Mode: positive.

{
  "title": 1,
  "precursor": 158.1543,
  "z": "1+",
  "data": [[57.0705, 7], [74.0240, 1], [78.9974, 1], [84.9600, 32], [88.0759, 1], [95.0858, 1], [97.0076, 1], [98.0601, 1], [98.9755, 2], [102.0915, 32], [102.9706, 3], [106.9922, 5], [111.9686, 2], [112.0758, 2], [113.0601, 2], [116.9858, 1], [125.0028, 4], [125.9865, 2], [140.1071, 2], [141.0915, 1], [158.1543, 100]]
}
Losses from the precursor: C4H8 to 102.0915. Ion formula probably C9H20NO+. A better scan would help confirm this. Retention time: 52 s.

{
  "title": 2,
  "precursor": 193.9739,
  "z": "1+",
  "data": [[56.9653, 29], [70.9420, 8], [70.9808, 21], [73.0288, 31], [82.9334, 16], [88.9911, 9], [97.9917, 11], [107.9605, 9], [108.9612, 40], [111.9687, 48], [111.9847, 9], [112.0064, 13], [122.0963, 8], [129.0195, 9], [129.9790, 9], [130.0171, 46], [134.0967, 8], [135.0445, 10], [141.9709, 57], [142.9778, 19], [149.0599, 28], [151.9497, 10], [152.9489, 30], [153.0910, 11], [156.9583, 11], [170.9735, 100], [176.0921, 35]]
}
No confident match or formula. Retention time: 42 s.

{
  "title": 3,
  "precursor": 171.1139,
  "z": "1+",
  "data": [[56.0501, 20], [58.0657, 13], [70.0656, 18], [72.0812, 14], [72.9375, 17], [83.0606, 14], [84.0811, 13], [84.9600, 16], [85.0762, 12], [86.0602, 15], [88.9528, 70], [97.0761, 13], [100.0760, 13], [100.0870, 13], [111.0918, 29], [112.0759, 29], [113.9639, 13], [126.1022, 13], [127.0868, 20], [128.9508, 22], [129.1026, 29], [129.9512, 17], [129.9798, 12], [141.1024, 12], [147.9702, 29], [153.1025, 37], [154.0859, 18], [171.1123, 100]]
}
Losses from the precursor: H2O to 153.1025, CH2O to 141.1024, C2H2O to 129.1026, C2H4O2 to 111.0918. C8H15N2O2+; most likely C8H14N2O2 as [M+H]+. No structure assigned. Retention time: 35 s.

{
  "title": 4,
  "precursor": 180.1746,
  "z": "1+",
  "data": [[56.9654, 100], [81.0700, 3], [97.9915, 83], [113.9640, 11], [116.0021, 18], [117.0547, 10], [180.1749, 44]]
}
Composition C12H22N+; not identified further. This ion alone may not settle the call. Much of the strong signal is not assigned to this ion. Retention time: 491 s.

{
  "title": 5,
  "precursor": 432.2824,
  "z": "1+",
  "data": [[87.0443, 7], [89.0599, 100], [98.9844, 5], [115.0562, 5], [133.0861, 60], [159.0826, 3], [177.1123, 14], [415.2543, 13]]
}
Losses from the precursor: NH3 to 415.2543. Likely Nonaethylene glycol, OCCOCCOCCOCCOCCOCCOCCOCCOCCO (C18H38O10, [M+NH4]+). Likely class: Organooxygen compounds. Retention time: 38 s.
Possible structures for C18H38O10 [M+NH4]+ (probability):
Nonaethylene glycol, OCCOCCOCCOCCOCCOCCOCCOCCOCCO (88%)
none of these (12%)

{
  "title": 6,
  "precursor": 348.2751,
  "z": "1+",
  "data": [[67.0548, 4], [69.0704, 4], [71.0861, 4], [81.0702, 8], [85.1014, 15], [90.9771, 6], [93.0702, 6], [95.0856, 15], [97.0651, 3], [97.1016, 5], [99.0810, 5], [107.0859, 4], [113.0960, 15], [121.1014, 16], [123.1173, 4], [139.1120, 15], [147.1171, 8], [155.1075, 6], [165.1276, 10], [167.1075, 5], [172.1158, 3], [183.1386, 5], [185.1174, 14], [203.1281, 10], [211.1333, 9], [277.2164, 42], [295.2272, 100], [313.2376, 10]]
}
Losses from the precursor: H2O + NH3 to 313.2376. Tentatively the lipid FA 18:1;O3 (C18H34O5, [M+NH4]+). Retention time: 576 s.

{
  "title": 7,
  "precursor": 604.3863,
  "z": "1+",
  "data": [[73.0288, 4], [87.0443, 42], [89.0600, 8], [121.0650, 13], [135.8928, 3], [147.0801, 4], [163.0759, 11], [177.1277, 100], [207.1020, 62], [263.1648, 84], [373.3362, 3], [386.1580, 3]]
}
Likely Cc1cc(CCC(=O)OCCOCCOCCOC(=O)CCc2cc(C)c(O)c(C(C)(C)C)c2)cc(C(C)(C)C)c1O (C34H50O8, [M+NH4]+). Likely class: Benzene and substituted derivatives. Retention time: 40 s.
Possible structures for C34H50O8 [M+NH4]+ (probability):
Cc1cc(CCC(=O)OCCOCCOCCOC(=O)CCc2cc(C)c(O)c(C(C)(C)C)c2)cc(C(C)(C)C)c1O (84%)
none of these (16%)

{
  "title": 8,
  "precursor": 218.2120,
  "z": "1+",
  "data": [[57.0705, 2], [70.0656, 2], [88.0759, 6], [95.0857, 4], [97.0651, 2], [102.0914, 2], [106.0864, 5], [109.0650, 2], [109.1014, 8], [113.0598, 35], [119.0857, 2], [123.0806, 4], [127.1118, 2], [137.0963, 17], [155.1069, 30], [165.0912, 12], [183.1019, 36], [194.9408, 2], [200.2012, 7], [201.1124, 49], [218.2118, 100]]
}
Losses from the precursor: H2O to 200.2012. C12H28NO2+; most likely C12H24O2 as [M+NH4]+. No structure assigned. Much of the strong signal is not assigned to this ion. Retention time: 39 s.

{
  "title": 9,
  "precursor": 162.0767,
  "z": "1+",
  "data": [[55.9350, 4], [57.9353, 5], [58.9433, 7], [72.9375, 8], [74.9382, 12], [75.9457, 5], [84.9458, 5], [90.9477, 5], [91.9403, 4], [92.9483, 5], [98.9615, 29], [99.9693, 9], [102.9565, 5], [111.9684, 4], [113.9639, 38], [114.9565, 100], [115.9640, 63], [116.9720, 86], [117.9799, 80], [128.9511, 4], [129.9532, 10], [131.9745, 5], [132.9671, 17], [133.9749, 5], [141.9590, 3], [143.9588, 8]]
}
Ion formula probably C6H12NO4+. Much of the strong signal is not assigned to this ion. Retention time: 34 s.

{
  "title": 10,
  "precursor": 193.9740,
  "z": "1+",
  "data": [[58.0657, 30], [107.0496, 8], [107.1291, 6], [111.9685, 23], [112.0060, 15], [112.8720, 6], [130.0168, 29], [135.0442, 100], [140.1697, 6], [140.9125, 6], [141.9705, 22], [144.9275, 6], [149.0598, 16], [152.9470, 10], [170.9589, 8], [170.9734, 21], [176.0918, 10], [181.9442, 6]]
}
Not annotated. Retention time: 468 s.

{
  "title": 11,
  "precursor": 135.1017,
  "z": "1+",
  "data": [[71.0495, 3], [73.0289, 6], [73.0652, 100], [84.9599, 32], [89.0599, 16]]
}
Losses from the precursor: C2H6O to 89.0599. Likely 2-(2-Ethoxyethoxy)ethanol, CCOCCOCCO (C6H14O3, [M+H]+). Likely class: Organooxygen compounds. Retention time: 50 s.
Possible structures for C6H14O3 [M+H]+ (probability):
2-(2-Ethoxyethoxy)ethanol, CCOCCOCCO (78%)
none of these (22%)

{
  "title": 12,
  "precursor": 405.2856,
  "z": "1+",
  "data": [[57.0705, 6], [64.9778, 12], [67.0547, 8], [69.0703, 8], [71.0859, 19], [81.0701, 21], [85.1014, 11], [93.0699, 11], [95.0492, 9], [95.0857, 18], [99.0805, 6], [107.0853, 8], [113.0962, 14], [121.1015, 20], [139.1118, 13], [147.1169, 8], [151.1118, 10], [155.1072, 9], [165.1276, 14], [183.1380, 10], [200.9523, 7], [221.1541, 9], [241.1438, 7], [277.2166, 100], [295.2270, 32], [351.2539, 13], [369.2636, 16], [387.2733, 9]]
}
Losses from the precursor: 2 H2O to 369.2636, 3 H2O to 351.2539. Tentatively the lipid MG 18:1;O3 (C21H40O7, [M+H]+). Retention time: 497 s.

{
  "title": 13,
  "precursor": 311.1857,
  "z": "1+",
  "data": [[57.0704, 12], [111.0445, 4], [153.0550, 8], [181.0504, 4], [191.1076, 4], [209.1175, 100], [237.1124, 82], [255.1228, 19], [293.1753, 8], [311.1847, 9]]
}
Losses from the precursor: C4H8 to 255.1228. C17H27O5+; most likely C17H26O5 as [M+H]+. No structure assigned. Retention time: 582 s.

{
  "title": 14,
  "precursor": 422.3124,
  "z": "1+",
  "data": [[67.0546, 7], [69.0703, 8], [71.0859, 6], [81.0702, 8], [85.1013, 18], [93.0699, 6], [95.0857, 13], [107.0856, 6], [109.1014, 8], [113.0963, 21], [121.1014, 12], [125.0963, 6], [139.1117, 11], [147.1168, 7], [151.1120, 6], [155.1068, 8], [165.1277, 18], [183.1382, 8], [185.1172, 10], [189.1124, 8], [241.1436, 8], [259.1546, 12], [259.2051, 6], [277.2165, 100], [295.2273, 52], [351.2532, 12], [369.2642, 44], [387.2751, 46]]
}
Losses from the precursor: H2O + NH3 to 387.2751. Tentatively the lipid MG 18:1;O3 (C21H40O7, [M+NH4]+). Retention time: 503 s.

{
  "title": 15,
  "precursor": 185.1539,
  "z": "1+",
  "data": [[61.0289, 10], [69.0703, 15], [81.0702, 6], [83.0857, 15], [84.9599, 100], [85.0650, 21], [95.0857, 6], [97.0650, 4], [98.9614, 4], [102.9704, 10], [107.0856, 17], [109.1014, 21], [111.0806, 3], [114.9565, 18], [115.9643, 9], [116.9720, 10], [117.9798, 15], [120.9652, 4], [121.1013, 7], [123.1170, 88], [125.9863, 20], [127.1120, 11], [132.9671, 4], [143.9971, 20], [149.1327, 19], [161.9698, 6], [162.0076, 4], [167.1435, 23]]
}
Losses from the precursor: H2O to 167.1435, 2 H2O to 149.1327. C11H21O2+; most likely C11H20O2 as [M+H]+. No structure assigned. Retention time: 457 s.
Possible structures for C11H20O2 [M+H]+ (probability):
undecane-2,9-dione, CCC(=O)CCCCCCC(C)=O (10%)
CCC(=O)C1(C)CC(O)CC1(C)C (4%)
none of these (86%)

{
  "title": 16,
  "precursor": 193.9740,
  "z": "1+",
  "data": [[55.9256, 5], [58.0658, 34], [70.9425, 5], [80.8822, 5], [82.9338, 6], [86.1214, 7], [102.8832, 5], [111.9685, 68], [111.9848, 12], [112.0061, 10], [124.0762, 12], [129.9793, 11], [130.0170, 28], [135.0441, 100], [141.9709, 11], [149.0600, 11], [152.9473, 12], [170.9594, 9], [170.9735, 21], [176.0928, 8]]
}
Unassigned. Retention time: 573 s.

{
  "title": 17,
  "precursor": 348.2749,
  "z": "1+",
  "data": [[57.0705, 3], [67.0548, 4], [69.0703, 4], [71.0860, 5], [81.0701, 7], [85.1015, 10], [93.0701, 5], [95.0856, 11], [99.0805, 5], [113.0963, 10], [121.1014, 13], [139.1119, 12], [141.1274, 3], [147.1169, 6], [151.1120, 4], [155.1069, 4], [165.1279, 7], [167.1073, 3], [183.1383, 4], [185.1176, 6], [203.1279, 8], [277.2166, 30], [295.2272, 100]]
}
Tentatively the lipid FA 18:1;O3 (C18H34O5, [M+NH4]+). Retention time: 528 s.

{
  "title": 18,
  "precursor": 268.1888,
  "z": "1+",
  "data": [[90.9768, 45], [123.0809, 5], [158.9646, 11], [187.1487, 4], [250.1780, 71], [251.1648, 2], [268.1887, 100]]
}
Losses from the precursor: H2O to 250.1780. Retention time: 531 s.

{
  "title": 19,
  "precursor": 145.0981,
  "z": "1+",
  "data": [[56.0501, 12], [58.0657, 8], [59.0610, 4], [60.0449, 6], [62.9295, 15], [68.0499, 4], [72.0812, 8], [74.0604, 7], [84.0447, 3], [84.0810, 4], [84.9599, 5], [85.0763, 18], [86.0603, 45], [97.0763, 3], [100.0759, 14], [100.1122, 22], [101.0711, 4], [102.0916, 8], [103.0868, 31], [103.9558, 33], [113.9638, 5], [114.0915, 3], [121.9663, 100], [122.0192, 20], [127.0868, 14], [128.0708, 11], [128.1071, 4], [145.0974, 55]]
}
Losses from the precursor: H2O to 127.0868, C2H2O to 103.0868, CH3NO to 100.0759, C2H4O2 to 85.0763. C6H13N2O2+; most likely C6H12N2O2 as [M+H]+. No structure assigned. Retention time: 35 s.

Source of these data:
MS platform: Q Exactive
Study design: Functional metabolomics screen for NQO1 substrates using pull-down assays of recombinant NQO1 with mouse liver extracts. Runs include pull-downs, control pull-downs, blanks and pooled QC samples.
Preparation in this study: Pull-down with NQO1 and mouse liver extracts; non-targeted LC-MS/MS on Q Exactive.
Sample metadata: run type: pooled QC
Study: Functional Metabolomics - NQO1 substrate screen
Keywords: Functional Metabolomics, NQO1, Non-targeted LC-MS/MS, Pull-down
